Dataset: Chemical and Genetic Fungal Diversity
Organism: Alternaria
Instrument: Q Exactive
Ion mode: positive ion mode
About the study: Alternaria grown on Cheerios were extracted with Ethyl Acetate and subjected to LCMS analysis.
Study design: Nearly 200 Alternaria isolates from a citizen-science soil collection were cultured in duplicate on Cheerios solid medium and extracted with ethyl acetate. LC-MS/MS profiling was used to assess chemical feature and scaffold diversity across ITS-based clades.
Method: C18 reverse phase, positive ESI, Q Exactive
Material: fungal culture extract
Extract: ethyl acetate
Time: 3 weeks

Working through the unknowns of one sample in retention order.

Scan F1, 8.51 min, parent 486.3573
* 57.0701,5 C4H9+
* 69.0699,18 C5H9+
* 83.0853,8 C6H11+
* 95.0853,5 C7H11+
* 109.0646,10 C7H9O+
* 125.1322,7 C9H17+
* 149.1322,20 C11H17+
* 191.1064,11 C12H15O2+
* 219.2102,6 C16H27+
* 245.1529,6 C16H21O2+
* 315.2310,100 C21H31O2+
* 316.2345,13
* 333.2415,5 C21H33O3+
* 446.2625,11
Annotation: Best ion formula, uncertain: C30H48NO4+. This ion alone may not settle the call. Confidence 0.69.

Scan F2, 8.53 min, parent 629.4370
* 67.0542,9 C5H7+
* 81.0698,14 C6H9+
* 93.0697,9 C7H9+
* 95.0854,10 C7H11+
* 109.0646,18 C7H9O+
* 137.0595,41 C8H9O2+
* 165.1271,21 C11H17O+
* 275.2001,16 C18H27O2+
* 293.2106,100 C18H29O3+
* 294.2136,9
* 317.2080,23 C18H30NaO3+
* 335.2185,22 C18H32NaO4+
* 351.2137,9 C18H32NaO5+
* 629.4368,85 C36H62NaO7+ (precursor)
Annotation: C36H62NaO7+; most likely C36H62O7 as [M+Na]+. No structure assigned. This scan alone may not settle the call. Confidence 0.74.

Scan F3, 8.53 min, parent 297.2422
* 57.0701,28 C4H9+
* 67.0543,42 C5H7+
* 69.0698,34 C5H9+
* 71.0855,37 C5H11+
* 81.0698,71 C6H9+
* 83.0854,39 C6H11+
* 93.0698,32 C7H9+
* 95.0854,69 C7H11+
* 99.0803,37 C6H11O+
* 107.0854,34 C8H11+
* 109.1011,39 C8H13+
* 121.1010,40
* 256.2631,100
* 279.2315,62 C18H31O2+
Annotation: Ion formula C18H33O3+; adduct and structure open. Confidence 1.00.

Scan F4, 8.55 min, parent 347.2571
* 57.0701,18 C4H9+
* 69.0699,78 C5H9+
* 83.0854,32 C6H11+
* 93.0697,20 C7H9+
* 95.0853,26 C7H11+
* 107.0853,26 C8H11+
* 109.1010,22 C8H13+
* 121.1010,18
* 125.1323,20 C9H17+
* 147.1165,18 C11H15+
* 149.1322,86 C11H17+
* 191.1064,33 C12H15O2+
* 219.2106,21 C16H27+
* 315.2311,100 C21H31O2+
Annotation: C22H35O3+; most likely C22H34O3 as [M+H]+. No structure assigned. Confidence 0.82.
Possible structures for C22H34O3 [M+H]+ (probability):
Volemolide, COC12CCC3(C)C(CCC3C(C)C=CC(C)C(C)C)C1=CC(=O)O2 (0.43)
COC(=O)C1=CC(=O)CCC2(C)C1CCC2C(C)C=CC(C)C(C)C (0.06)
Demethylincisterol A5, CC(=CC(C)C1CCC2C3=CC(=O)OC3(O)CCC21C)C(C)C(C)C (0.04)
other (0.47)

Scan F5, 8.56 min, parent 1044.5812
* 107.0489,11 C7H7O+
* 133.0646,8 C9H9O+
* 135.0801,100 C9H11O+
* 136.0835,4
* 173.0957,31 C12H13O+
* 191.1062,39 C12H15O2+
* 267.1373,4
* 309.2053,11 C18H29O4+
* 325.1789,22 C21H25O3+
* 327.1945,4
* 457.2360,6 C30H33O4+
* 475.2469,4
* 609.3187,4 C39H45O6+
* 741.3759,4 C48H53O7+
Annotation: C63H82NO12+; most likely C63H78O12 as [M+NH4]+. No structure assigned. Confidence 0.77.

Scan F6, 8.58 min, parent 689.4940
* 67.0543,3 C5H7+
* 69.0699,2 C5H9+
* 81.0698,4 C6H9+
* 95.0854,4 C7H11+
* 109.1010,3 C8H13+
* 285.2420,4 C17H33O3+
* 306.2785,9
* 307.2819,3
* 337.2732,5 C21H37O3+
* 353.2290,31 C18H34NaO5+
* 354.2323,3
* 409.2552,9 C21H38NaO6+
* 547.4716,2 C35H63O4+
* 689.4940,100 C39H70NaO8+ (precursor)
Annotation: Best ion formula, uncertain: C39H70NaO8+. This ion alone may not settle the call. Confidence 0.67.

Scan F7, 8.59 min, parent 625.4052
* 137.0595,2 C8H9O2+
* 193.0830,3 C9H14NaO3+
* 295.2260,3 C18H31O3+
* 315.1922,39 C18H28NaO3+
* 316.1956,4
* 331.1873,3 C18H28NaO4+
* 332.1891,3
* 333.2026,33 C18H30NaO4+
* 334.2063,4
* 437.3014,9 C27H42NaO3+
* 455.3121,7 C27H44NaO4+
* 607.3959,6 C36H56NaO6+
* 608.3996,1
* 625.4052,100 C36H58NaO7+ (precursor)
Annotation: Best ion formula, uncertain: C36H58NaO7+. This ion alone may not settle the call. Confidence 0.73.

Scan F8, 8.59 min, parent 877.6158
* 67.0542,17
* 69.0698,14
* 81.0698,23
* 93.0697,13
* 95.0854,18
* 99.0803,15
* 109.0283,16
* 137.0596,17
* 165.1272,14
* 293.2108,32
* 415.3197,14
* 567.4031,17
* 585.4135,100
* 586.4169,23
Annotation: Fragments with one fitting formula: 165.1272 C11H17O+, 137.0596 C8H9O2+, 109.0283 C6H5O2+, 99.0803 C6H11O+, 95.0854 C7H11+, 93.0697 C7H9+, 81.0698 C6H9+, 69.0698 C5H9+, 67.0542 C5H7+. No confident formula. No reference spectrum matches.

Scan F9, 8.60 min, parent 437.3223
* 57.0701,1 C4H9+
* 69.0699,4 C5H9+
* 81.0698,2 C6H9+
* 83.0854,1 C6H11+
* 93.0698,1 C7H9+
* 95.0854,1 C7H11+
* 107.0853,1 C8H11+
* 109.1011,1 C8H13+
* 123.1163,1 C9H15+
* 154.1224,3
* 172.1329,3
* 179.0703,2
* 401.1941,1
* 437.3227,100 C24H46NaO5+ (precursor)
Annotation: Best ion formula, uncertain: C24H46NaO5+. Confidence 0.81.

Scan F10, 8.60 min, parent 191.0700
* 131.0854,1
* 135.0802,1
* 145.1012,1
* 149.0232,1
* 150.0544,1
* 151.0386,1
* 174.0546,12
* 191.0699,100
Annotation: Reads as calcium adduct ion (CaC5H15N2O3+). This scan alone may not settle the call. Confidence 0.73.

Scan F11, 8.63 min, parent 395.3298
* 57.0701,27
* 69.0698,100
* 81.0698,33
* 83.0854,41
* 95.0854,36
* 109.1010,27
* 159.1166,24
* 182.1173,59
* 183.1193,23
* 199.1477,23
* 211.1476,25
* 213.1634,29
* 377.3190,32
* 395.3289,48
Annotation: Losses from the precursor: H2O to 377.3190. Fragments with one fitting formula: 159.1166 C12H15+, 109.1010 C8H13+, 95.0854 C7H11+, 83.0854 C6H11+, 81.0698 C6H9+, 69.0698 C5H9+, 57.0701 C4H9+. No confident formula. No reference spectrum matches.

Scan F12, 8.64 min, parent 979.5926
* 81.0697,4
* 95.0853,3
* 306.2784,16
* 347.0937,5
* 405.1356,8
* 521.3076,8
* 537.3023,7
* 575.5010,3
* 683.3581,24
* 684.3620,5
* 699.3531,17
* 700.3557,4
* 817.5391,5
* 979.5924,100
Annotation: Losses from the precursor: C6H10O5 to 817.5391. Fragments with one fitting formula: 95.0853 C7H11+, 81.0697 C6H9+. No confident formula. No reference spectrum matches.

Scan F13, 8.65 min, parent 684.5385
* 67.0542,51 C5H7+
* 69.0698,26 C5H9+
* 81.0697,50 C6H9+
* 83.0854,22 C6H11+
* 93.0697,23 C7H9+
* 95.0853,44 C7H11+
* 109.1010,58 C8H13+
* 184.0731,24 C9H12O4+•
* 227.1273,25 C12H19O4+
* 229.1429,51 C12H21O4+
* 277.2156,26 C18H29O2+
* 337.2729,100 C21H37O3+
* 491.3718,61
* 531.4034,45
Annotation: Best ion formula, uncertain: C39H74NO8+. This scan alone may not settle the call. Confidence 0.73.

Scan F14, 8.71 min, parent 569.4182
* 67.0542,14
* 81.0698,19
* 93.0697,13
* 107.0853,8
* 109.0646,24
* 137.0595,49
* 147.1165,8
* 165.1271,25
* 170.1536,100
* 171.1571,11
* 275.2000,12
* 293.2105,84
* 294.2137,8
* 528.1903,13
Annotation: Fragments with one fitting formula: 170.1536 C10H20NO+, 165.1271 C11H17O+, 147.1165 C11H15+, 137.0595 C8H9O2+, 109.0646 C7H9O+, 107.0853 C8H11+, 93.0697 C7H9+, 81.0698 C6H9+, 67.0542 C5H7+. Tentative formulas, best first: C28H61N2O7S+ 0.09. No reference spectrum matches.

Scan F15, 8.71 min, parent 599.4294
* 62.0602,16
* 67.0542,57 C5H7+
* 69.0699,20 C5H9+
* 79.0541,15 C6H7+
* 81.0697,73 C6H9+
* 93.0697,24 C7H9+
* 95.0854,55 C7H11+
* 107.0853,14 C8H11+
* 109.1010,25 C8H13+
* 123.1166,14 C9H15+
* 137.0595,25 C8H9O2+
* 306.2785,100
* 307.2818,28
* 333.2417,26 C21H33O3+
Annotation: Ion formula C35H60NaO6+; adduct and structure open. Confidence 0.94.
